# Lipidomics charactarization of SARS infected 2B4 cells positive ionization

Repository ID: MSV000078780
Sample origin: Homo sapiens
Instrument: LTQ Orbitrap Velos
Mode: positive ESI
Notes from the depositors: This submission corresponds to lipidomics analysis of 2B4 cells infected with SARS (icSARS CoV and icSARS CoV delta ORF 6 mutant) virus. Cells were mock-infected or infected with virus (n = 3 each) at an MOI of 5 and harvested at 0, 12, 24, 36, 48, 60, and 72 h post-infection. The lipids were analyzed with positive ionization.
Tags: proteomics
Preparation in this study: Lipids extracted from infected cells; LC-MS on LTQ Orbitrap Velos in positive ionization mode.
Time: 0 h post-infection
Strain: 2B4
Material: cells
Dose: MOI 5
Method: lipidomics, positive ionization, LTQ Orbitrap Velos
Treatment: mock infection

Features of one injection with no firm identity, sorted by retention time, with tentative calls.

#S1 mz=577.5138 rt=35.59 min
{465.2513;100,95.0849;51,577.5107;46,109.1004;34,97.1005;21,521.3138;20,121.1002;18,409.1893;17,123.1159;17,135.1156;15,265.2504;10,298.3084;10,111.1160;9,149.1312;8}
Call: Ion formula probably C37H69O4+. (p = 0.80).
Peak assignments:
m/z 95.0849 C7H11+
m/z 97.1005 C7H13+
m/z 109.1004 C8H13+
m/z 111.1160 C8H15+
m/z 121.1002 C9H13+
m/z 123.1159 C9H15+
m/z 135.1156 C10H15+
m/z 149.1312 C11H17+
m/z 265.2504 C18H33O+
m/z 577.5107 C37H69O4+ precursor

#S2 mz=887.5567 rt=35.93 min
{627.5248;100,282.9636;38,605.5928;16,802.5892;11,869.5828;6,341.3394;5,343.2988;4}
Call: Probably PI 38:4, C47H83O13P, as [M+H]+. (p = 0.76).
Peak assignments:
m/z 341.3394 C22H45O2+
m/z 343.2988 C24H39O+

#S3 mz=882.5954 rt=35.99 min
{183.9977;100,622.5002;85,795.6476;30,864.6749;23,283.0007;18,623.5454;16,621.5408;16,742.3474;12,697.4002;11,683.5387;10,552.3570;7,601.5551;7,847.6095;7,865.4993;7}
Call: Ion formula probably C52H85NO8P+. This scan alone may not settle the call.

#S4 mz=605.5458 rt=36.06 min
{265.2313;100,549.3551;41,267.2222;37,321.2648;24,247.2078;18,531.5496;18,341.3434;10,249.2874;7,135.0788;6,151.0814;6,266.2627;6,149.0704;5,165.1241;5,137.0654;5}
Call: The ion is C39H73O4+. This scan alone may not settle the call.

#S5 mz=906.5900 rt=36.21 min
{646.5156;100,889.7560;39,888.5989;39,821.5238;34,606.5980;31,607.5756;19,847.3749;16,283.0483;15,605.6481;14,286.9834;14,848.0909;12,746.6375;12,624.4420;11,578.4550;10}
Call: Ion formula probably C47H87NO13P+. What was isolated is the M+2 isotope of that ion.

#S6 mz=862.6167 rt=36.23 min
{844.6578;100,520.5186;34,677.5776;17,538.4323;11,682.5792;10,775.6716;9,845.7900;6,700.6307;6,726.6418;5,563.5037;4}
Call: Ion formula probably C46H88NO13+. This scan alone may not settle the call. Much of the strong signal is not assigned to this ion.

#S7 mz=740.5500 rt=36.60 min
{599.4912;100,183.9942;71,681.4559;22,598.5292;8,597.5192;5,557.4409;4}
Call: Tentative formulas, best first: C42H79NO7P+ 0.34.

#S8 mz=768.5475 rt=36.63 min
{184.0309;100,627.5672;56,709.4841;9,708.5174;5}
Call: Ion formula probably C43H79NO8P+. This scan alone may not settle the call.

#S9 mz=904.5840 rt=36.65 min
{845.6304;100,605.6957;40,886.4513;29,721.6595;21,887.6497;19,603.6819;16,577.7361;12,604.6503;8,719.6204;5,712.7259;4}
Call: Ion formula probably C47H87NO13P+.

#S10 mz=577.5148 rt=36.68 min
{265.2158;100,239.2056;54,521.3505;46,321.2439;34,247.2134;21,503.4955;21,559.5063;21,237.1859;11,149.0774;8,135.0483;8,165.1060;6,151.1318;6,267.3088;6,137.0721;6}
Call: The ion is C37H69O4+. This scan alone may not settle the call.

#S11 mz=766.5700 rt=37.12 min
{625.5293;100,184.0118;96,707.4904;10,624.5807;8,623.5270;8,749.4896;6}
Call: Ion formula probably C44H81NO7P+. This scan alone may not settle the call. (p = 0.66).
Peak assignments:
m/z 625.5293 C38H74O4P+

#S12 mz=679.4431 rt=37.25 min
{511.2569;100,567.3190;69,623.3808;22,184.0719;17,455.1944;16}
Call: Ion C42H64O5P+, likely [M+H]+ of C42H63O5P; structure open. Class: Organic phosphoric acids and derivatives. (p = 0.81).
Peak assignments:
m/z 455.1944 C26H32O5P+
m/z 511.2569 C30H40O5P+
m/z 567.3190 C34H48O5P+
m/z 623.3808 C38H56O5P+ (loss of C4H8)

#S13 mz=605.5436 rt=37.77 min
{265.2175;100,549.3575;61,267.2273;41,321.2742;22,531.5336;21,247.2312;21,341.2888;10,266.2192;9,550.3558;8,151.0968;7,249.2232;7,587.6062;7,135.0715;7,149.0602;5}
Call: The ion is C39H73O4+. This scan alone may not settle the call.

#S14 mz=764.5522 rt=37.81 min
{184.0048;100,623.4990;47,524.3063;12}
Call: Ion formula probably C44H79NO7P+. This scan alone may not settle the call.

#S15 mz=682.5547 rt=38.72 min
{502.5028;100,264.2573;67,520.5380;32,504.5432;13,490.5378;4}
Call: Likely inorganic or metal-containing ion. (p = 0.80)
